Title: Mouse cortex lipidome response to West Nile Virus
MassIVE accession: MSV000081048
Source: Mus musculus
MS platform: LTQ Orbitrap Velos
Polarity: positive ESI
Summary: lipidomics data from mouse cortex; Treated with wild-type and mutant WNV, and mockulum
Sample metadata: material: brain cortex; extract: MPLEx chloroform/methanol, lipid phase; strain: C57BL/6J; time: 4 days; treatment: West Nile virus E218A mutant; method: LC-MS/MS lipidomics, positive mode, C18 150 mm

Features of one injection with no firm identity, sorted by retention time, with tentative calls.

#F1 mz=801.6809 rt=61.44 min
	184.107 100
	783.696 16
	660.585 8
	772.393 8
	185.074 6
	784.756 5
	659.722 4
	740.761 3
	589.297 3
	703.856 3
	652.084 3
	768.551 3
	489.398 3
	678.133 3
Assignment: Tentative composition C46H94N2O6P+. A better scan would help confirm this. Some main peaks are unassigned, so the spectrum may be mixed.

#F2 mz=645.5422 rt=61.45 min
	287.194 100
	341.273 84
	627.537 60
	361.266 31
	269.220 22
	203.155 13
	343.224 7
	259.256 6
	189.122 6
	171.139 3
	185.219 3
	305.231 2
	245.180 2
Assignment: Tentative composition C41H73O5+. A better scan would help confirm this. Some main peaks are unassigned, so the spectrum may be mixed.

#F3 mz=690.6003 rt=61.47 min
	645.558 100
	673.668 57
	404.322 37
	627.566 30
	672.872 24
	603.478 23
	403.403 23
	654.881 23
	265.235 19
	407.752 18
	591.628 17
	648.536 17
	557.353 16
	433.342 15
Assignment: Tentative composition C43H80NO5+. A better scan would help confirm this.

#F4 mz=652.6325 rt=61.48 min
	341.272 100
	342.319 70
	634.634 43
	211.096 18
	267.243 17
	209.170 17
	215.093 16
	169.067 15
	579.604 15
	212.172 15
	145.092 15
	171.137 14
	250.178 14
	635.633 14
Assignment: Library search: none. Formula: undetermined.

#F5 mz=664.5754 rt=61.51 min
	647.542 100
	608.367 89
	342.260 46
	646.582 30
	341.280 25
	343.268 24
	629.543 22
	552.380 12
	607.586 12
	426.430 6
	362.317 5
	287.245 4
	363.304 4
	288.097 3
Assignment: Ion formula C41H76NO5+; adduct and structure open. What was isolated is the M+2 isotope of that ion.

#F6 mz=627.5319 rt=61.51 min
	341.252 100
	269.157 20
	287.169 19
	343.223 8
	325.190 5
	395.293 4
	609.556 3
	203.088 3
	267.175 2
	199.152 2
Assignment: Ion formula C41H71O4+; adduct and structure open. A better scan would help confirm this. Some main peaks are unassigned, so the spectrum may be mixed.

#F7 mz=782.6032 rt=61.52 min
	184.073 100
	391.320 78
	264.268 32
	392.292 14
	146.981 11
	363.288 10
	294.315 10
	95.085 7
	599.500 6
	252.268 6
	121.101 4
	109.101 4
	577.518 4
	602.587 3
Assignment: Tentative composition C45H85NO7P+. Estimated probability 0.77.

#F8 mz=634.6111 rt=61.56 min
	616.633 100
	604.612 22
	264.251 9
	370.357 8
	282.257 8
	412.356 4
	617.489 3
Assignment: Reads as inorganic or metal-containing ion. Estimated probability 0.80.

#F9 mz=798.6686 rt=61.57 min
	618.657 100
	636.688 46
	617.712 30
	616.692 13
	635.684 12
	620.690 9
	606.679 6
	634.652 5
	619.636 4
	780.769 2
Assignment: Tentative composition C47H90NO8+. What was isolated is the M+2 isotope of that ion.

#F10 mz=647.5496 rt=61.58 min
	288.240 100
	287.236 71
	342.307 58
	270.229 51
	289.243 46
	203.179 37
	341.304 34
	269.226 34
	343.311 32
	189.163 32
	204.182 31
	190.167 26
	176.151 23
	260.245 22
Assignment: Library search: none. Formula: undetermined.

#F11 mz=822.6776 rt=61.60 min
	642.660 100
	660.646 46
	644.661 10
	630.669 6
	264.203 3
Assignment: Ion formula C49H92NO8+; adduct and structure open. A better scan would help confirm this.

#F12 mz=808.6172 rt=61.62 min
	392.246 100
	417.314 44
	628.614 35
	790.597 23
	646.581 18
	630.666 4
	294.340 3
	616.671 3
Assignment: Tentative composition C47H87NO7P+. A better scan would help confirm this. Estimated probability 0.79.

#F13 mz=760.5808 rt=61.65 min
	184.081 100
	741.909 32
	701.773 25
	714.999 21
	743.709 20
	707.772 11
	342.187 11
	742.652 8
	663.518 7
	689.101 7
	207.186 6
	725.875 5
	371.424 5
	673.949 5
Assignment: Tentative composition C42H83NO8P+.

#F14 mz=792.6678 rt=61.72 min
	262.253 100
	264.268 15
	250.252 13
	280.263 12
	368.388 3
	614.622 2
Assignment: A weak lead: HexCer 42:2;O2, C48H91NO8, [M+H-H2O]+. Estimated probability 0.61.

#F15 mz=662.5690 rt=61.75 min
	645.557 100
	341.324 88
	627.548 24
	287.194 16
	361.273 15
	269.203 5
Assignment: Tentative composition C41H76NO5+. A better scan would help confirm this. Some main peaks are unassigned, so the spectrum may be mixed.
